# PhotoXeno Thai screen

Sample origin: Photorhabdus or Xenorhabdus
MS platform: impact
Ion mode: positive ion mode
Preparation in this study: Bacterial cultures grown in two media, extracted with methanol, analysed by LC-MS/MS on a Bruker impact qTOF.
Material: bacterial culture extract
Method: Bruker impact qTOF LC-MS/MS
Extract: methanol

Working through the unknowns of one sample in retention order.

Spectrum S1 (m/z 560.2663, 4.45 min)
245.1132/100  169.0970/41[C8H13N2O2+]  560.2712/29[C27H38N5O8+ (precursor)]  141.1015/24[C7H13N2O+]  120.0796/20  316.1654/12  246.1165/11  392.1815/11  217.1337/5[C13H17N2O+]
Annotation: Likely CC(N)C(=O)N1CCCC1C(=O)NC(Cc1ccccc1)C(=O)N1CCCC1C(=O)NC(CCC(=O)O)C(=O)O or a close isomer (C27H37N5O8, [M+H]+). Likely class: Polypeptides. (p = 0.78).
Ranked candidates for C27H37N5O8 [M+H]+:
CC(N)C(=O)N1CCCC1C(=O)NC(Cc1ccccc1)C(=O)N1CCCC1C(=O)NC(CCC(=O)O)C(=O)O 78%
other 22%

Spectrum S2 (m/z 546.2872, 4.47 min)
286.1763/100  233.1283/99[C13H17N2O2+]  261.1229/83  200.1394/82[C9H18N3O2+]  187.1079/66[C8H15N2O3+]  376.1871/66  344.1633/57  203.1025/55[C8H15N2O4+]  183.1495/51[C10H19N2O+]  136.0746/50[C8H10NO+]  116.0692/49[C5H10NO2+]  228.1345/47  211.1440/38[C11H19N2O2+]  129.1013/35[C6H13N2O+]  247.1112/35[C18H15O+]  372.2381/34  120.0799/27  126.0536/27[C6H8NO2+]
Annotation: [M+H]+ of C27H39N5O7; a weak lead is CC(N)C(=O)NC(C(=O)N1CCCC1C(=O)NC(Cc1ccc(O)cc1)C(=O)N1CCCC1C(=O)O)C(C)C or something close to it. Likely class: Polypeptides. (p = 0.51)

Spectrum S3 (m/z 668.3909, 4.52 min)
668.3962/100[C31H54N7O9+ (precursor)]  555.3129/96  211.1440/58[C11H19N2O2+]  183.1490/44[C10H19N2O+]  458.2607/26  556.3157/25  308.1968/24  248.1241/23  126.0541/13[C6H8NO2+]  421.2806/10  409.2443/10  312.1914/9  98.0589/9[C5H8NO+]  147.0760/9[C5H11N2O3+]  522.3287/8[C26H44N5O6+]  195.1128/7[C10H15N2O2+]  212.1473/6  459.2636/5
Annotation: [M+H]+ of C31H53N7O9; a weak lead is CCC(C)C(N)C(=O)N1CCCC1C(=O)N1CCCC1C(=O)NC(CC(C)C)C(=O)NC(C(=O)NC(CCC(N)=O)C(=O)O)C(C)O or something close to it. Likely class: Polypeptides. (p = 0.52).
Ranked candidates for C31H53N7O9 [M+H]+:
CCC(C)C(N)C(=O)N1CCCC1C(=O)N1CCCC1C(=O)NC(CC(C)C)C(=O)NC(C(=O)NC(CCC(N)=O)C(=O)O)C(C)O 37%
CCC(C)C(N)C(=O)N1CCCC1C(=O)N1CCCC1C(=O)NC(C(=O)NC(C(=O)NC(CCC(N)=O)C(=O)O)C(C)O)C(C)CC (in silico) 3%
other 60%

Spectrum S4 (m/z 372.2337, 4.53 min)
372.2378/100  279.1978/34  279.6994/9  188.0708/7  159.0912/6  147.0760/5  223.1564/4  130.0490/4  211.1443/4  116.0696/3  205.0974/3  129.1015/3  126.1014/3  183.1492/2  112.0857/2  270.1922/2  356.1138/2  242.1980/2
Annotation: Low-mass fragments fit 116.0696 C5H10NO2+. Formula: undetermined. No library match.

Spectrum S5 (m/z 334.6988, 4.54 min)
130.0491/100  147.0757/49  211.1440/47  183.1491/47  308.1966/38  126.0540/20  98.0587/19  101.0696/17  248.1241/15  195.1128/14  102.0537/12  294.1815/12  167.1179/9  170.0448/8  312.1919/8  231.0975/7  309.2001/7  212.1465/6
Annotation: Low-mass fragments fit 102.0537 C4H8NO2+, 101.0696 C4H9N2O+. Formula: undetermined. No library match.

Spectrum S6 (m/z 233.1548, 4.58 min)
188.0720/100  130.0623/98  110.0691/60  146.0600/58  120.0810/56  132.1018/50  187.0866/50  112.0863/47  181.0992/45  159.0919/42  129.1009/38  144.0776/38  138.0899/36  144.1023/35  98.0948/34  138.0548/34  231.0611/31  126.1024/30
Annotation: Formula: undetermined. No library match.

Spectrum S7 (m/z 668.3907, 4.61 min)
668.3961/100[C31H54N7O9+ (precursor)]  555.3130/89  211.1441/51[C11H19N2O2+]  183.1490/40[C10H19N2O+]  556.3157/24  458.2604/23  308.1967/23  248.1241/21  126.0541/12[C6H8NO2+]  421.2804/10  522.3275/9  98.0589/8[C5H8NO+]  409.2439/8  147.0757/8[C5H11N2O3+]  312.1920/8  195.1128/6[C10H15N2O2+]  212.1470/6  440.2501/5[C20H34N5O6+]
Annotation: [M+H]+ of C31H53N7O9; a weak lead is CCC(C)C(N)C(=O)N1CCCC1C(=O)N1CCCC1C(=O)NC(CC(C)C)C(=O)NC(C(=O)NC(CCC(N)=O)C(=O)O)C(C)O or something close to it. Likely class: Polypeptides. (p = 0.52).
Ranked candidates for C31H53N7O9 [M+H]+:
CCC(C)C(N)C(=O)N1CCCC1C(=O)N1CCCC1C(=O)NC(CC(C)C)C(=O)NC(C(=O)NC(CCC(N)=O)C(=O)O)C(C)O 37%
CCC(C)C(N)C(=O)N1CCCC1C(=O)N1CCCC1C(=O)NC(C(=O)NC(C(=O)NC(CCC(N)=O)C(=O)O)C(C)O)C(C)CC (in silico) 3%
other 60%

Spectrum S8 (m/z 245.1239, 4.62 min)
154.0730/100  120.0797/94  103.0528/19[C8H7+]  98.0588/18[C5H8NO+]  172.1118/16[C12H14N+ (loss of C2H3NO2)]  153.0654/16[C7H9N2O2+ (loss of C7H8)]  217.1331/9[C13H17N2O+ (loss of CO)]  121.0828/8  155.0762/8  126.0775/6  137.0700/5[C7H9N2O+]  112.0256/4  148.0748/4[C9H10NO+ (loss of C5H7NO)]  125.0698/4[C6H9N2O+]  130.0642/4[C9H8N+]
Annotation: Likely cyclo(L-Phe-D-Pro), O=C1NC(Cc2ccccc2)C(=O)N2CCCC12 or a close isomer (C14H16N2O2, [M+H]+). Likely class: Carboxylic acids and derivatives. (p = 0.84).
Ranked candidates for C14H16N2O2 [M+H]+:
cyclo(L-Phe-D-Pro), O=C1NC(Cc2ccccc2)C(=O)N2CCCC12 84%
other 16%

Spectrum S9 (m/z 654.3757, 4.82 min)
427.2550/100  428.2581/21  200.1395/13  330.2026/13  211.1441/9[C11H19N2O2+]  183.1493/8[C10H19N2O+]  308.1969/7  228.1343/7  245.1139/6
Annotation: [M+H]+ of C30H51N7O9; a weak lead is CCC(C)C(NC(=O)C(N)CC(N)=O)C(=O)N1CCCC1C(=O)N1CCCC1C(=O)NC(CC(C)C)C(=O)NC(C(=O)O)C(C)O or something close to it. Likely class: Polypeptides. (p = 0.52).
Ranked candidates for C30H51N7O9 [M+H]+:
CCC(C)C(NC(=O)C(N)CC(N)=O)C(=O)N1CCCC1C(=O)N1CCCC1C(=O)NC(CC(C)C)C(=O)NC(C(=O)O)C(C)O 37%
CC(C)CC(NC(=O)C1CCCN1C(=O)C1CCCN1C(=O)C(CC(C)C)NC(=O)C(N)CC(N)=O)C(=O)NC(C(=O)O)C(C)O 6%
other 57%

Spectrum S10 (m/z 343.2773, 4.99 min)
116.0696/100[C5H10NO2+]  174.0551/70[C10H8NO2+]  175.0583/63  110.0700/62[C5H8N3+]  140.1420/59[C9H18N+]  120.0796/55  146.0589/29[C9H8NO+]  181.0769/25[C12H9N2+]  130.0638/25[C9H8N+]  128.0478/20[C9H6N+]  229.1541/19  183.1500/18[C10H19N2O+]  132.0437/18[C8H6NO+]  185.1636/17[C10H21N2O+]  118.0646/15[C8H8N+]  197.1633/15[C11H21N2O+]  234.1225/15  126.0543/14[C6H8NO2+]
Annotation: Ion formula probably C16H35N6O2+. This scan alone may not settle the call. (p = 0.75)

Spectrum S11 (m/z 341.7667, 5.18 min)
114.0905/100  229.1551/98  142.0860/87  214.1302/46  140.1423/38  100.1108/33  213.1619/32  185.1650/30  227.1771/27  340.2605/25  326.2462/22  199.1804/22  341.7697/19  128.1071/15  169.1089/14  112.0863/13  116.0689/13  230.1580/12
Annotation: Low-mass fragments fit 140.1423 C9H18N+, 116.0689 C5H10NO2+, 100.1108 C6H14N+. Formula: undetermined. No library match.

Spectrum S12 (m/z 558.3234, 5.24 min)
360.1916/100[C19H26N3O4+]  263.1388/57  361.1946/20  326.2073/11  264.1423/8  229.1544/7[C11H21N2O3+]  327.2104/6  171.1492/6[C9H19N2O+]  126.0542/5[C6H8NO2+]  199.1440/4[C10H19N2O2+]
Annotation: [M+H]+ of C29H43N5O6; a weak lead is CC(C)C(N)C(=O)NC(C(=O)N1CCCC1C(=O)N1CCCC1C(=O)NC(Cc1ccccc1)C(=O)O)C(C)C or something close to it. Likely class: Polypeptides. (p = 0.69).
Ranked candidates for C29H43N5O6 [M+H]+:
CC(C)C(N)C(=O)NC(C(=O)N1CCCC1C(=O)N1CCCC1C(=O)NC(Cc1ccccc1)C(=O)O)C(C)C 69%
other 31%

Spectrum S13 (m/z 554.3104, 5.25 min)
360.1913/100  326.2071/66  263.1390/55  229.1546/31[C11H21N2O3+]  327.2103/12  361.1947/10  200.1395/8  126.0540/7[C6H8NO2+]  171.1491/5[C9H19N2O+]  195.1127/5[C10H15N2O2+]  264.1422/4  199.1443/4[C10H19N2O2+]
Annotation: Ion C26H44N5O8+, likely [M+H]+ of C26H43N5O8; structure open. Likely class: Polypeptides. This scan alone may not settle the call. (p = 0.85).
Ranked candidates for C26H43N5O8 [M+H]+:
CCC(C)C(NC(=O)C1CCCN1C(=O)C1CCCN1C(=O)C(NC(=O)C(N)CC(=O)O)C(C)CC)C(=O)O (in silico) 7%
CCC(C)C(NC(=O)C(N)CC(=O)O)C(=O)N1CCCC1C(=O)N1CCCC1C(=O)NC(CC(C)C)C(=O)O (in silico) 3%
other 90%

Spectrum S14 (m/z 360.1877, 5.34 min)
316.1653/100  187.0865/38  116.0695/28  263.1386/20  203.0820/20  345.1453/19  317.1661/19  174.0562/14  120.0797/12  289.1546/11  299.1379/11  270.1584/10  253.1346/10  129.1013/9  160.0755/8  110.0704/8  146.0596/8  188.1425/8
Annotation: Reads as metal adduct ion. (p = 0.51)

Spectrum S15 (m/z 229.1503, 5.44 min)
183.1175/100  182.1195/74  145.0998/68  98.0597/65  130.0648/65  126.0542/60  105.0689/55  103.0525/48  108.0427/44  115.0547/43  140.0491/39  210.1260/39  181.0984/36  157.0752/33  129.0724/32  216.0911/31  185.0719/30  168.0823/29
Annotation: Ion formula probably C11H21N2O3+. Possibly formed in the source. Some main peaks are unassigned, so the spectrum may be mixed.

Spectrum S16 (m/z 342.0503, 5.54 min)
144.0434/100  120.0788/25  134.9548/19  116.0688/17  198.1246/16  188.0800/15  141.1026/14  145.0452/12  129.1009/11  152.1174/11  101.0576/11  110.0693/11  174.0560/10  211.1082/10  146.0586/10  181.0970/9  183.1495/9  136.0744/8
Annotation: Ion formula probably C16H12N3O4S+. This scan alone may not settle the call.

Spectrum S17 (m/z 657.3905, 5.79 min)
360.1916/100  263.1390/32  361.1948/20  199.1440/13[C10H19N2O2+]  171.1492/6[C9H19N2O+]  459.2602/5[C24H35N4O5+]  264.1420/4  657.3952/4[C34H53N6O7+ (precursor)]
Annotation: Likely CC(C)C(N)C(=O)NC(C(=O)NC(C(=O)N1CCCC1C(=O)N1CCCC1C(=O)NC(Cc1ccccc1)C(=O)O)C(C)C)C(C)C or a close isomer (C34H52N6O7, [M+H]+). Likely class: Polypeptides. (p = 0.72).
Ranked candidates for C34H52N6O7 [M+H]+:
CC(C)C(N)C(=O)NC(C(=O)NC(C(=O)N1CCCC1C(=O)N1CCCC1C(=O)NC(Cc1ccccc1)C(=O)O)C(C)C)C(C)C 72%
other 28%

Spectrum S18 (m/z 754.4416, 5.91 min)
360.1918/100  296.1966/35  197.1286/33[C10H17N2O2+]  263.1390/28  361.1945/20  754.4472/18[C39H60N7O8+ (precursor)]  169.1335/15[C9H17N2O+]  395.2648/15  297.2006/7  367.2698/6  264.1432/4  229.1549/4
Annotation: Ion C39H60N7O8+, likely [M+H]+ of C39H59N7O8; structure open. Likely class: Polypeptides. (p = 0.89).
Ranked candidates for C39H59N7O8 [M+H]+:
CC(C)C(N)C(=O)N1CCCC1C(=O)NC(C(=O)NC(C(=O)N1CCCC1C(=O)N1CCCC1C(=O)NC(Cc1ccccc1)C(=O)O)C(C)C)C(C)C (in silico) 12%
other 88%

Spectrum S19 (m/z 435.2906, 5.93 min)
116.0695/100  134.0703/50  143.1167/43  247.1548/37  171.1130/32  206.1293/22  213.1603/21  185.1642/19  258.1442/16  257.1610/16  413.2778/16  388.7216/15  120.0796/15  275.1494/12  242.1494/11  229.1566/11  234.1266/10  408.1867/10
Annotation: Low-mass fragments fit 116.0695 C5H10NO2+. Formula: undetermined. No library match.

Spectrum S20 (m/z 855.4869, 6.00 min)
360.1918/100  496.3128/32  397.2445/29  855.4919/21[C43H67N8O10+ (precursor)]  361.1949/20  298.1762/19  263.1392/18  497.3159/8  197.1284/7[C10H17N2O2+]  296.1968/6  199.1077/6[C9H15N2O3+]  398.2470/6  369.2499/4  468.3176/4  459.2601/4
Annotation: [M+H]+ of C43H66N8O10; a weak lead is CC(C)C(NC(=O)C(NC(=O)C1CCCN1C(=O)C(N)C(C)O)C(C)C)C(=O)NC(C(=O)N1CCCC1C(=O)N1CCCC1C(=O)NC(Cc1ccccc1)C(=O)O)C(C)C or something close to it. Likely class: Polypeptides. (p = 0.62).
Ranked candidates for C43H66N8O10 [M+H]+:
CC(C)C(NC(=O)C(NC(=O)C1CCCN1C(=O)C(N)C(C)O)C(C)C)C(=O)NC(C(=O)N1CCCC1C(=O)N1CCCC1C(=O)NC(Cc1ccccc1)C(=O)O)C(C)C 62%
other 38%

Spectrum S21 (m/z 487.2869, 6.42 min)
215.1389/100[C10H19N2O3+]  188.1433/56[C13H18N+]  273.1598/43[C16H21N2O2+]  374.2074/36  245.1653/34[C15H21N2O+]  132.0798/32[C9H10N+]  487.2909/23[C26H39N4O5+ (precursor)]  229.1339/20[C14H17N2O+]  105.0687/9[C8H9+]  216.1417/9  116.0692/9[C5H10NO2+]  189.1459/8  375.2108/7  230.1377/7  155.0810/6[C7H11N2O2+]  257.1286/6  272.1598/6  274.1633/6
Annotation: Ion C26H39N4O5+, likely [M+H]+ of C26H38N4O5; structure open. (p = 0.77)

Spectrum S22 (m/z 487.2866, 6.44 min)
215.1390/100[C10H19N2O3+]  188.1429/51[C13H18N+]  273.1589/43[C16H21N2O2+]  245.1641/43[C15H21N2O+]  374.2069/35  132.0801/30[C9H10N+]  487.2915/25[C26H39N4O5+ (precursor)]  229.1334/23[C14H17N2O+]  216.1425/12  189.1462/9  274.1619/8  375.2109/7  116.0696/6[C5H10NO2+]  257.1286/5  155.0797/5[C7H11N2O2+]  246.1681/5  105.0693/5[C8H9+]  169.1326/4[C9H17N2O+]
Annotation: Ion C26H39N4O5+, likely [M+H]+ of C26H38N4O5; structure open. (p = 0.77)

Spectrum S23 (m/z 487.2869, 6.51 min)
215.1395/100  188.1432/72[C13H18N+]  273.1601/63[C16H21N2O2+]  245.1647/50[C15H21N2O+]  374.2077/44  132.0806/37[C9H10N+]  229.1337/26[C14H17N2O+]  487.2901/19[C26H39N4O5+ (precursor)]  375.2098/13  274.1617/13  216.1420/11  189.1461/9  272.1602/9  105.0689/8[C8H9+]  246.1693/8  257.1283/7  459.1923/7  116.0701/6[C5H10NO2+]
Annotation: Ion C26H39N4O5+, likely [M+H]+ of C26H38N4O5; structure open. (p = 0.76)

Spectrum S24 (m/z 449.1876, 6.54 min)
116.0690/100[C5H10NO2+]  215.1055/84[C14H15O2+]  449.1919/70[C22H29N2O8+ (precursor)]  159.0445/65[C10H7O2+]  250.1431/59[C14H20NO3+]  232.1343/55[C14H18NO2+]  233.1164/44[C14H17O3+]  229.1541/43[C11H21N2O3+]  217.1185/38  174.0554/36[C10H8NO2+]  129.1000/36[C6H13N2O+]  199.0723/36  217.0823/36  105.0325/35[C7H5O+]  266.1510/35[C18H20NO+]  293.1278/31  147.1124/31[C6H15N2O2+]  123.0070/30
Annotation: Ion formula probably C22H29N2O8+. This scan alone may not settle the call. (p = 0.72).
Ranked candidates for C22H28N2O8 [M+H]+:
CC(=O)NC1CC(=O)OC1C(O)C(=O)NC(CC(C)C)C1Cc2cccc(O)c2C(=O)O1 24%
other 76%

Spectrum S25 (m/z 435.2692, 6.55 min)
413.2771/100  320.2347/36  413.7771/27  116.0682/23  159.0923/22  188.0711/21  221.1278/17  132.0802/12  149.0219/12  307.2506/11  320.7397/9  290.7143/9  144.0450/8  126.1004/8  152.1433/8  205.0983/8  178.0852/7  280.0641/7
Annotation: Low-mass fragments fit 152.1433 C10H18N+, 116.0682 C5H10NO2+. Formula: undetermined. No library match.
